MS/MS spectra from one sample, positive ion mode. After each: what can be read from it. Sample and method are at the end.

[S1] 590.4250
[89.0579,0.064]
[93.0688,0.089] C7H9+
[107.0474,0.068] C7H7O+
[121.0644,0.297] C8H9O+
[122.0623,0.064]
[133.0880,0.072]
[135.0775,0.143]
[147.0804,0.104] C10H11O+
[149.1252,0.068]
[247.2054,1.000] C17H27O+
[248.2148,0.135]
[289.2530,0.110] C20H33O+
[291.2334,0.891] C19H31O2+
[292.2396,0.227]
[317.2079,0.070] C20H29O3+
[335.2468,0.087] C17H35O6+
[353.2033,0.075]
[447.2637,0.097] C22H39O9+
Call: [M+NH4]+ of C31H56O9; best candidate, uncertain: CCCCCCCCCc1ccc(OCCOCCOCCOCCOCCOCCOCCOCCO)cc1. Retention time: 353 s.
Chance of each structure for C31H56O9 [M+NH4]+: CCCCCCCCCc1ccc(OCCOCCOCCOCCOCCOCCOCCOCCO)cc1 (0.68) | not listed (0.32)

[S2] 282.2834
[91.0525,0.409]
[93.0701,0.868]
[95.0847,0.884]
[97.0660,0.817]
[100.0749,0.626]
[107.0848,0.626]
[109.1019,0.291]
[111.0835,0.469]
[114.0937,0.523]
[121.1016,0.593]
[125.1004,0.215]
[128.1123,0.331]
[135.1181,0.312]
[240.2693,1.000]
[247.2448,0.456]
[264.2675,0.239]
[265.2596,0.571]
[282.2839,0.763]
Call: Neutral losses: H2O + NH3 to 247.2448, C2H2O to 240.2693. Candidate ion formulas, none certain: C18H36NO+ 0.44. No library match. Retention time: 410 s.

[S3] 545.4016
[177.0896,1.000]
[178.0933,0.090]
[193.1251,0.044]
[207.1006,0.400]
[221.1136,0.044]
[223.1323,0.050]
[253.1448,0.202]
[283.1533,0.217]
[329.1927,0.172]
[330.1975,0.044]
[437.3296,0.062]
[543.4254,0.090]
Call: Candidate ion formulas, none certain: C29H57N2O5S+ 0.13. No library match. Retention time: 464 s.

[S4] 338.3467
[93.0671,0.372]
[95.0839,0.445] C7H11+
[97.0959,0.461]
[100.0749,0.360] C5H10NO+
[107.0841,0.404] C8H11+
[109.1003,0.276] C8H13+
[111.0839,0.427]
[114.0919,0.246] C6H12NO+
[121.1009,0.387] C9H13+
[125.0982,0.185]
[128.1081,0.155] C7H14NO+
[135.1163,0.308] C10H15+
[149.1321,0.167] C11H17+
[296.3297,0.317] C20H42N+
[303.3061,0.582] C22H39+
[304.3110,0.142]
[321.3192,0.529] C22H41O+
[338.3417,1.000] C22H44NO+ precursor
Call: Tentatively the lipid FA 22:1 amide (C22H43NO, [M+H]+). Retention time: 485 s.

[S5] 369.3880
[130.1592,0.028] C8H20N+
[131.1611,0.005]
[186.2229,0.006] C12H28N+
[214.2551,0.102] C14H32N+
[215.2577,0.012]
[257.2651,0.011]
[369.3870,1.000] C23H49N2O+ precursor
Call: Tentatively 1-octyl-3-tetradecylurea, CCCCCCCCCCCCCCNC(=O)NCCCCCCCC or a related isomer (C23H48N2O, [M+H]+). Likely class: Organic carbonic acids and derivatives. Retention time: 486 s.
Chance of each structure for C23H48N2O [M+H]+: 1-octyl-3-tetradecylurea, CCCCCCCCCCCCCCNC(=O)NCCCCCCCC (0.51) | not listed (0.49)

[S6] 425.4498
[186.2218,0.043] C12H28N+
[187.2249,0.008]
[214.2539,0.112] C14H32N+
[215.2568,0.017]
[242.2856,0.011] C16H36N+
[425.4489,1.000] C27H57N2O+ precursor
Call: [M+H]+ of C27H56N2O; probably 1-dodecyl-3-tetradecylurea, CCCCCCCCCCCCCCNC(=O)NCCCCCCCCCCCC or a near isomer. Likely class: Organic carbonic acids and derivatives. Retention time: 549 s.
Chance of each structure for C27H56N2O [M+H]+: 1-dodecyl-3-tetradecylurea, CCCCCCCCCCCCCCNC(=O)NCCCCCCCCCCCC (0.75) | not listed (0.25)

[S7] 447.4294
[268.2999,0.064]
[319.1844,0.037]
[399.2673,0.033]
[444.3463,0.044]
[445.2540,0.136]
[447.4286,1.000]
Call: Ion formula C27H56N2NaO+; adduct and structure open. Another ion of the same compound would help confirm this. Retention time: 549 s.

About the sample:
Acquired on: micrOTOF-Q II
This injection: run type: medium control
Data set: Marine Actinos including LomC and Lym standards
Accession: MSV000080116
